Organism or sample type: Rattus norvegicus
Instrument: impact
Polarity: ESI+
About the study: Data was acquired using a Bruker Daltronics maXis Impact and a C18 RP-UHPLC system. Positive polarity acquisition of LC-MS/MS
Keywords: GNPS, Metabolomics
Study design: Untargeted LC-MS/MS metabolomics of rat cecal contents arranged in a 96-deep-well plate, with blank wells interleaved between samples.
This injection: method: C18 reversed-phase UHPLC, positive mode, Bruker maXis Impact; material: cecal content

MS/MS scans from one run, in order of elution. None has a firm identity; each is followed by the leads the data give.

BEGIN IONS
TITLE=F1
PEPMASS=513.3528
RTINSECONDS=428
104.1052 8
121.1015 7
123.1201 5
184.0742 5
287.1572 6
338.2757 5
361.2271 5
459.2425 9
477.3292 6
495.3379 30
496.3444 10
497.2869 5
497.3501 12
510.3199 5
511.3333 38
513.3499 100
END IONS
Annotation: Neutral losses: 2 H2O to 477.3292. By mass alone: 121.1015 C9H13+, 104.1052 C5H14NO+. Often a marker: 104.1052 (choline); isomers are possible.

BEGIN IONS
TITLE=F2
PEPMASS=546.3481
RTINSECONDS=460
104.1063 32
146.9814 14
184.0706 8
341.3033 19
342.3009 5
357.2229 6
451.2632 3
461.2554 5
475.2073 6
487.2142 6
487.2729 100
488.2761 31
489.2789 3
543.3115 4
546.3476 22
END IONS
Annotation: Neutral losses: C3H9N to 487.2729. Tentatively the lipid LPC 18:0 (C26H54NO7P, [M+Na]+). Estimated probability 0.53.

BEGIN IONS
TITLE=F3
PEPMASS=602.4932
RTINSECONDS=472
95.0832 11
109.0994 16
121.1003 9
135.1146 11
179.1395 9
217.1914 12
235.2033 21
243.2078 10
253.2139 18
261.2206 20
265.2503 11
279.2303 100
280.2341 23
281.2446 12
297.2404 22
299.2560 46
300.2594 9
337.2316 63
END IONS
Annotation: Ion formula probably C34H68NO7+. Another ion of the same compound would help confirm this. Estimated probability 0.76.

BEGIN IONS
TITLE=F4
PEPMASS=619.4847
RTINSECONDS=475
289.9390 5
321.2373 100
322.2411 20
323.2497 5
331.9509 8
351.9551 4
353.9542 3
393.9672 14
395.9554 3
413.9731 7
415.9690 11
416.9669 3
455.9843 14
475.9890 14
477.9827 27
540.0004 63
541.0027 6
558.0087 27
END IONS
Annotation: Composition C36H68NaO6+; not identified further. Much of the strong signal is not assigned to this ion.

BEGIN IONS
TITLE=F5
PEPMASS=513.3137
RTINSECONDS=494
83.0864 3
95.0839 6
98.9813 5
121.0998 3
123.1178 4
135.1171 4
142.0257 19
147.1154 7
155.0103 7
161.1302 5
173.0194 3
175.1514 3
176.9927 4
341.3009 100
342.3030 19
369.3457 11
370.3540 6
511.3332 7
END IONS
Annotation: Peaks explained: 341.3009 C21H41O3+, 147.1154 C11H15+. Likely the lipid LPG 18:0 (C24H49O9P, [M+H]+). Estimated probability 0.72.

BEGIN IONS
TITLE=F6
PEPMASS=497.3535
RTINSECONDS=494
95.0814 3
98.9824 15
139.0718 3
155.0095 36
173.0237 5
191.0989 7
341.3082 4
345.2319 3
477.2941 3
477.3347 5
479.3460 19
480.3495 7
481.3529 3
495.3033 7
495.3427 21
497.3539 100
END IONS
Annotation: Neutral losses: H2O to 479.3460. Ion formula probably C30H50NaO4+. This scan alone may not settle the call. Estimated probability 0.67.

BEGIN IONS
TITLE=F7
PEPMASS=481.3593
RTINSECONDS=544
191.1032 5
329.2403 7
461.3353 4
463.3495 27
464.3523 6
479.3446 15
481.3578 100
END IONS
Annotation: Neutral losses: H2O to 463.3495.

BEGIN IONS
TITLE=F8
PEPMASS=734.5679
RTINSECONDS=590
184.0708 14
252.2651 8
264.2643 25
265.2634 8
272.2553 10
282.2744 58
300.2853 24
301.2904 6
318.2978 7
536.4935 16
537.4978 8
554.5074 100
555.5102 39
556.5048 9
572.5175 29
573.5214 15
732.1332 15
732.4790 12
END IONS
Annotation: Neutral losses: C6H10O5 to 572.5175, C6H12O6 to 554.5074.

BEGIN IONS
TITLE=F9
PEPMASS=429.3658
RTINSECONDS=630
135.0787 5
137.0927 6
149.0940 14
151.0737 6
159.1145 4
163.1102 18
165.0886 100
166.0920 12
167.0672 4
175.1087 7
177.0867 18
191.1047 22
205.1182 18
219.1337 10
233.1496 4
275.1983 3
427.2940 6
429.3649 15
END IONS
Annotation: C29H49O2+; most likely C29H48O2 as [M+H]+. No structure assigned. Estimated probability 0.72.
Possible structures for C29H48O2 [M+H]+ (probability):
- C=C(C)CCCC(C)CCCC(C)CCCC1(C)CCc2c(C)c(O)c(C)c(C)c2O1 (30%)
- C=C(C)C(CCC(C)CCCC(C)C)CCC1(C)CCc2c(C)c(O)c(C)c(C)c2O1 (3%)
- none of these (67%)
